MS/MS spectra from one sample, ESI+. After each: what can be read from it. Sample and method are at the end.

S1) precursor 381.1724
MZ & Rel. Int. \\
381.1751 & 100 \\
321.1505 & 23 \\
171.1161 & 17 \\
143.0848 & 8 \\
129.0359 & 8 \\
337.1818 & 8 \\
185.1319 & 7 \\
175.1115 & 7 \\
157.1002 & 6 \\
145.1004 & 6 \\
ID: Precursor loses CO2 to 337.1818, C2H4O2 to 321.1505. Candidate ion formulas, none certain: C20H29O5S+ (score 0.51, explains 84%). Assuming C20H29O5S+: fragments: 321.1505 C18H25O3S+, 171.1161 C13H15+. RT = 304 s

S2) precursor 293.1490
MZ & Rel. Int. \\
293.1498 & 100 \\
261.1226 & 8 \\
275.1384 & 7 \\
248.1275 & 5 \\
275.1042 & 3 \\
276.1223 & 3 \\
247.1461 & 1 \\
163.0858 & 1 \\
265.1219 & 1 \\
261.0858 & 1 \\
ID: Precursor loses NH3 to 276.1223, H2O to 275.1384, CH4O to 261.1226, CH3NO to 248.1275. Peaks explained: 275.1384 C15H19N2O3+, 261.1226 C14H17N2O3+, 248.1275 C14H18NO3+. Ion C15H21N2O4+, likely [M+H]+ of C15H20N2O4; structure open. RT = 203 s.
Candidates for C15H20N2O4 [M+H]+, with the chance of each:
12% Bripiodionen, CC(C)C1OC(=C2C(=O)C(CC(N)=O)N=C2O)C=CC1C
9% Epiderstatin, CC1CC(C)C(O)=NC1=CC(=O)CC1CC(=O)N=C(O)C1
79% none of these

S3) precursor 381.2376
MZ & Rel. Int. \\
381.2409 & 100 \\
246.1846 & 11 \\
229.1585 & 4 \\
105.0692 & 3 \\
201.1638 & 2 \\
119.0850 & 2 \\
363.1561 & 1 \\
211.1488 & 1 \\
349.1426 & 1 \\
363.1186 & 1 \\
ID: Candidate ion formulas, none certain: C20H33N2O5+ (score 0.83, explains 45%). The first would be C20H32N2O5 as [M+H]+. Assuming C20H33N2O5+: peaks explained: 246.1846 C16H24NO+, 229.1585 C16H21O+. RT = 200 s

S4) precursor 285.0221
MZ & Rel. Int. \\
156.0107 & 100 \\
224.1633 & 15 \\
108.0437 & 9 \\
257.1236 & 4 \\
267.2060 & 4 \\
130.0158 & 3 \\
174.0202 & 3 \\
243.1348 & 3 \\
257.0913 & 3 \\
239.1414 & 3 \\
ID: Candidate ion formulas, none certain: C15H7ClFN2O+ (score 0.18, explains 44%). RT = 265 s

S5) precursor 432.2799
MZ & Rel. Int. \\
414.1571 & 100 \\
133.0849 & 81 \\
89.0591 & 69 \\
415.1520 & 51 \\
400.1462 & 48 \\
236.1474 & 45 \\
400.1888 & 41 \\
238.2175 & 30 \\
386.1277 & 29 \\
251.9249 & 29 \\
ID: Ion formula C18H42NO10+; adduct and structure open. A better scan would help confirm this. RT = 209 s

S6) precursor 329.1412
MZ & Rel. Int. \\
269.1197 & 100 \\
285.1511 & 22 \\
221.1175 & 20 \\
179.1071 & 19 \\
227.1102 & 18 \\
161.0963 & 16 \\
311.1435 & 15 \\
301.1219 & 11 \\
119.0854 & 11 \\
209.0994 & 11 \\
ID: Precursor loses CO2 to 285.1511, C2H4O2 to 269.1197. Small ions: 119.0854 C9H11+. RT = 206 s

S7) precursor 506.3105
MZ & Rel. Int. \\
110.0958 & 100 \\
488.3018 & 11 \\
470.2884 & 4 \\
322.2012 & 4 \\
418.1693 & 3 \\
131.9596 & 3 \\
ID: Ion formula probably C28H44NO7+. A better scan would help confirm this. RT = 340 s

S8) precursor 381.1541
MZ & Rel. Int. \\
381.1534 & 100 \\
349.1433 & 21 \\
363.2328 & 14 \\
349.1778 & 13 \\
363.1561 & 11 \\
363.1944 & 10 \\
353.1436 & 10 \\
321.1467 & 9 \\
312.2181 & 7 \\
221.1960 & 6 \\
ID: Ion formula probably C19H25O8+. Another ion of the same compound would help confirm this. RT = 262 s

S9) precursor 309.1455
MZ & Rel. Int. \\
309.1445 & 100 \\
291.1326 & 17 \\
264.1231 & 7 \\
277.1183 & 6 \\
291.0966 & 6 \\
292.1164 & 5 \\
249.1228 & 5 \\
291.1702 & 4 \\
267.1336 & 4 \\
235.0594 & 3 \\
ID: Precursor loses CH4O to 277.1183, C2H2O to 267.1336, CH3NO to 264.1231. Fragment formulas: 277.1183 C15H13N6+, 267.1336 C14H15N6+, 264.1231 C15H14N5+. Ion formula probably C16H17N6O+. RT = 195 s

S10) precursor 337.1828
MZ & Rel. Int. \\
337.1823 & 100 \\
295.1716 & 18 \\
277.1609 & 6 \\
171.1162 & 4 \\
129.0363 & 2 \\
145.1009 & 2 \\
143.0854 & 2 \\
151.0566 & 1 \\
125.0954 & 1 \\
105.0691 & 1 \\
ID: Precursor loses C2H2O to 295.1716, C2H4O2 to 277.1609. Fragment formulas: 295.1716 C17H27O2S+, 277.1609 C17H25OS+, 171.1162 C13H15+. Ion formula probably C19H29O3S+. RT = 314 s

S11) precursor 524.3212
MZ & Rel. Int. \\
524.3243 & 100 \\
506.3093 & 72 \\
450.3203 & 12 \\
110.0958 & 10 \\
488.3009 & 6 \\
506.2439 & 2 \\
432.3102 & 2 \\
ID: Precursor loses H2O to 506.3093, C2H2O3 to 450.3203. Candidate ion formulas, none certain: C28H46NO8+ (score 0.90, explains 51%). The first would be C28H45NO8 as [M+H]+. Assuming C28H46NO8+: fragment formulas: 506.3093 C28H44NO7+, 450.3203 C26H44NO5+, 110.0958 C7H12N+. RT = 297 s

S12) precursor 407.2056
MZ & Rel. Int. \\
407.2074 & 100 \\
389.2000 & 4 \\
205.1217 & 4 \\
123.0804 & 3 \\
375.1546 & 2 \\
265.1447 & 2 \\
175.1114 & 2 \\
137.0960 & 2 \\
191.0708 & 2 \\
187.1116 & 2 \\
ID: Small ions: 137.0960 C9H13O+, 123.0804 C8H11O+. RT = 400 s

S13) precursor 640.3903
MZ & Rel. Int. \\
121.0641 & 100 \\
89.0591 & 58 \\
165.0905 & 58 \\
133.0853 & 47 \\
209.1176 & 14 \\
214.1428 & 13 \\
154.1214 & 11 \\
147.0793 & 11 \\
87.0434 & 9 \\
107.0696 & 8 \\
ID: Main product ions: 214.1428 C11H20NO3+, 165.0905 C10H13O2+, 154.1214 C9H16NO+, 133.0853 C6H13O3+, 121.0641 C8H9O+, 89.0591 C4H9O2+. [M+NH4]+ of C30H54O13, probably OCCOCCOCCOCCOCCOCCOCCOCCOCCOCCOCCOCCOc1ccccc1. Likely class: Phenol ethers. RT = 398 s.
Candidates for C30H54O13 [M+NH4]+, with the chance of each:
73% OCCOCCOCCOCCOCCOCCOCCOCCOCCOCCOCCOCCOc1ccccc1
27% none of these

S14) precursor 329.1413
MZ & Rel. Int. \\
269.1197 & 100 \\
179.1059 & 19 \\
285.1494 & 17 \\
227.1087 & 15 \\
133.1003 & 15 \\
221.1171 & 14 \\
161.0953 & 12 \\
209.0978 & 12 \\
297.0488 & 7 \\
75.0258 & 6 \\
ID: Precursor loses CO2 to 285.1494, C2H4O2 to 269.1197. Small ions: 133.1003 C10H13+. Candidate ion formulas, none certain: C16H25O5S+ (score 0.29, explains 67%). RT = 192 s

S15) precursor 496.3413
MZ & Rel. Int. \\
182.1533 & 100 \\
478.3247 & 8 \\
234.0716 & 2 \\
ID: Candidate ion formulas, none certain: C31H46NO4+ (score 0.39, explains 37%). RT = 409 s

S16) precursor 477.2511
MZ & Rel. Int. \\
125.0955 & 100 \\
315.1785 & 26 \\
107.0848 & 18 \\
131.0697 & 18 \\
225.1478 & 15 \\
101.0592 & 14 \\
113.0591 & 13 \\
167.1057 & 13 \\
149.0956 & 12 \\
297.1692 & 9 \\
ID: Candidate ion formulas, none certain: C23H41O8S+ (score 0.57, explains 85%). The first would be C23H40O8S as [M+H]+. Assuming C23H41O8S+: main product ions: 315.1785 C16H27O6+, 125.0955 C8H13O+, 107.0848 C8H11+. RT = 320 s

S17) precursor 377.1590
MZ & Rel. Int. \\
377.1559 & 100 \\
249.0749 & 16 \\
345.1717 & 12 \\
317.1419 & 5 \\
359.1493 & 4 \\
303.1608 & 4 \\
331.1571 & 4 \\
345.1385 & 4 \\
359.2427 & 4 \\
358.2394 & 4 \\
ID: Ion formula C20H25O7+; adduct and structure open. RT = 397 s

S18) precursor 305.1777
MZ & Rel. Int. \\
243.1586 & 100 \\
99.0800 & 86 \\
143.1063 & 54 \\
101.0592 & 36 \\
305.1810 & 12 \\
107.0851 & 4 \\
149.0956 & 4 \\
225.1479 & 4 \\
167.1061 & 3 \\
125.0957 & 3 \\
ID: Candidate ion formulas, none certain: C15H29O4S+ (score 0.88, explains 92%). The first would be C15H28O4S as [M+H]+. Assuming C15H29O4S+: fragment formulas: 243.1586 C13H23O4+, 143.1063 C8H15O2+, 101.0592 C5H9O2+, 99.0800 C6H11O+. RT = 218 s

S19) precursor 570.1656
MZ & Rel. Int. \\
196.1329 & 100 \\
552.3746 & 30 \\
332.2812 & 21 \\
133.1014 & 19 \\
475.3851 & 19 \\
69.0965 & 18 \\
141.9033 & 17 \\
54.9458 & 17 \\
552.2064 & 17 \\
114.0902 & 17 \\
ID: Ion formula C21H32NO17+; adduct and structure open. A better scan would help confirm this. RT = 375 s

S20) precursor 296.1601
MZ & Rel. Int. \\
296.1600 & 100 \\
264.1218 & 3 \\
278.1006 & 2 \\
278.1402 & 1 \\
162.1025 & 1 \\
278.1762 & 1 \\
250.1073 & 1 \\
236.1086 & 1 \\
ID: Ion formula probably C14H22N3O4+. A better scan would help confirm this. RT = 197 s

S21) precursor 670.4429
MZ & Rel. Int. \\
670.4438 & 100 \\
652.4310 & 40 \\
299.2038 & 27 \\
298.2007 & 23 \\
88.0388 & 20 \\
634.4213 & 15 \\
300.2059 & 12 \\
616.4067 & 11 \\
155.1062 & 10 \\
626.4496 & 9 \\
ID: Precursor loses H2O to 652.4310, 2 H2O to 634.4213, CO2 to 626.4496. Ion formula probably C36H62NO10+. What was isolated is the M+2 isotope of that ion. RT = 406 s

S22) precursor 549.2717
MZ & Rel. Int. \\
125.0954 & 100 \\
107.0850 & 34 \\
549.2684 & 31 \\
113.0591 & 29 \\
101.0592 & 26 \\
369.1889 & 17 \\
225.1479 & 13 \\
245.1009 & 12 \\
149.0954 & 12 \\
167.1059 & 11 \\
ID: Small ions: 149.0954 C10H13O+, 125.0954 C8H13O+, 113.0591 C6H9O2+, 107.0850 C8H11+, 101.0592 C5H9O2+. Candidate ion formulas, none certain: C26H45O10S+ (score 0.14, explains 94%). RT = 341 s

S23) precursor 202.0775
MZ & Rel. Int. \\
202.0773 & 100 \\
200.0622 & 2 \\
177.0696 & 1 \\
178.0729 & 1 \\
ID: Reads as calcium adduct ion (CaC10H14N2+). RT = 389 s

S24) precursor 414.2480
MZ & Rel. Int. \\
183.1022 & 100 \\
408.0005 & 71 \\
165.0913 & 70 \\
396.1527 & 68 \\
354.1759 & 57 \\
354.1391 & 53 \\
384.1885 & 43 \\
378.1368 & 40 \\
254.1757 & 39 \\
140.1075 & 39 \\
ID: Ion formula probably C21H36NO7+. A better scan would help confirm this. RT = 378 s

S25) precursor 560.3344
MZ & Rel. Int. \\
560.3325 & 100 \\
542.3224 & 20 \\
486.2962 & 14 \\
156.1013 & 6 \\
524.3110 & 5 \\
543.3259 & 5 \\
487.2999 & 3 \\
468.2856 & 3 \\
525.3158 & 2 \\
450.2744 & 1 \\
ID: Precursor loses H2O to 542.3224, 2 H2O to 524.3110. Small ions: 156.1013 C8H14NO2+. RT = 412 s

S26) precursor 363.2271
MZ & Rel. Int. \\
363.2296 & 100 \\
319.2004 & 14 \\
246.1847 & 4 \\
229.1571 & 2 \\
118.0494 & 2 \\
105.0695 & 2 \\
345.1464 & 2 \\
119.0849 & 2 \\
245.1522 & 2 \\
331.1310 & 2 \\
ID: Candidate ion formulas, none certain: C20H31N2O4+ (score 0.85, explains 79%). The first would be C20H30N2O4 as [M+H]+. Assuming C20H31N2O4+: peaks explained: 319.2004 C18H27N2O3+, 246.1847 C16H24NO+, 229.1571 C16H21O+, 118.0494 C4H8NO3+. RT = 222 s

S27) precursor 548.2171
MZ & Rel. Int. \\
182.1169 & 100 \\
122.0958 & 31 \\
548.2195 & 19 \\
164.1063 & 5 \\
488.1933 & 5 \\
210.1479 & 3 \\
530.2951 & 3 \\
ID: Candidate ion formulas, none certain: C20H38NO16+ (score 0.60, explains 91%); C24H40NO9P2+ (score 0.24, explains 95%); C33H30N3O5+ (score 0.09, explains 95%). Assuming C20H38NO16+: fragments: 488.1933 C18H34NO14+, 182.1169 C10H16NO2+, 164.1063 C10H14NO+. RT = 414 s

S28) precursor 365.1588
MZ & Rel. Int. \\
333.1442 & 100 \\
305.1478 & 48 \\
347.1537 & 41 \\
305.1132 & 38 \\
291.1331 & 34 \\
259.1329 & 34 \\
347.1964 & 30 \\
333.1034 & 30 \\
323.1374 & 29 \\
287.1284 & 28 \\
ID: Unknown. RT = 338 s

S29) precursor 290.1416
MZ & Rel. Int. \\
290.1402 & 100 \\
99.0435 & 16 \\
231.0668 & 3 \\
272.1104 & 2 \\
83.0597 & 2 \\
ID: Precursor loses C3H9N to 231.0668. Ion formula C13H24NO4S+; adduct and structure open. A better scan would help confirm this. RT = 196 s

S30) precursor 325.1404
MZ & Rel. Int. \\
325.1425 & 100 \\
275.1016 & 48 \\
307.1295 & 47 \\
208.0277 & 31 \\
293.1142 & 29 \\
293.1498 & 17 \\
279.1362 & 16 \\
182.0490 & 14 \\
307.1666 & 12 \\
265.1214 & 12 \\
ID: Precursor loses H2O to 307.1295, CH4O to 293.1142. Ion formula probably C15H21N2O6+. A better scan would help confirm this. RT = 208 s

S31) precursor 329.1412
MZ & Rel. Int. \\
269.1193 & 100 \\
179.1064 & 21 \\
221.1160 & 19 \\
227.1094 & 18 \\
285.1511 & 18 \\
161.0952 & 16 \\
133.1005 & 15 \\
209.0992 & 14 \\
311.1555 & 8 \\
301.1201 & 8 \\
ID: Precursor loses CO2 to 285.1511, C2H4O2 to 269.1193. Candidate ion formulas, none certain: C16H25O5S+ (score 0.81, explains 71%). The first would be C16H24O5S as [M+H]+. Assuming C16H25O5S+: fragment formulas: 269.1193 C14H21O3S+, 227.1094 C12H19O2S+, 221.1160 C13H17O3+, 179.1064 C11H15O2+. RT = 194 s

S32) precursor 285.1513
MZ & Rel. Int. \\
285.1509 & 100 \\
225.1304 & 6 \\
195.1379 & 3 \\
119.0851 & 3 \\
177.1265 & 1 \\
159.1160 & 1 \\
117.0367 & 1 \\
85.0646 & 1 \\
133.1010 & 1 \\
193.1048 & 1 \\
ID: Precursor loses C2H4O2 to 225.1304. Small ions: 133.1010 C10H13+, 119.0851 C9H11+, 85.0646 C5H9O+. RT = 206 s

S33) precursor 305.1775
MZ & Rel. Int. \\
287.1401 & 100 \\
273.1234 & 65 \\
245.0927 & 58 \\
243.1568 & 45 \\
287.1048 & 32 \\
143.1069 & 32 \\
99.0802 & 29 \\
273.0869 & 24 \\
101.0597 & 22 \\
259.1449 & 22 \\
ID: Small ions: 101.0597 C5H9O2+, 99.0802 C6H11O+. RT = 207 s

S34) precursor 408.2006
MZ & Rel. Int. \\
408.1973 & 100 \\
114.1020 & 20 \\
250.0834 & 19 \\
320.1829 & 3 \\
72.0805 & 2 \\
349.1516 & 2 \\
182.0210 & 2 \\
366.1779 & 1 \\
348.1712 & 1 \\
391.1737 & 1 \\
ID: Small ions: 114.1020 C5H12N3+, 72.0805 C4H10N+. Candidate ion formulas, none certain: C16H31ClN5O5+ (score 0.11, explains 70%). RT = 231 s

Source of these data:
Source given for the study: environmental samples
MS platform: LTQ Orbitrap Elite
Sample metadata: method: positive mode DDA LC-MS/MS, LTQ Orbitrap Elite; extract: PPL solid-phase extraction; material: seawater dissolved organic matter; setting: coastal pier, diel sampling
Study: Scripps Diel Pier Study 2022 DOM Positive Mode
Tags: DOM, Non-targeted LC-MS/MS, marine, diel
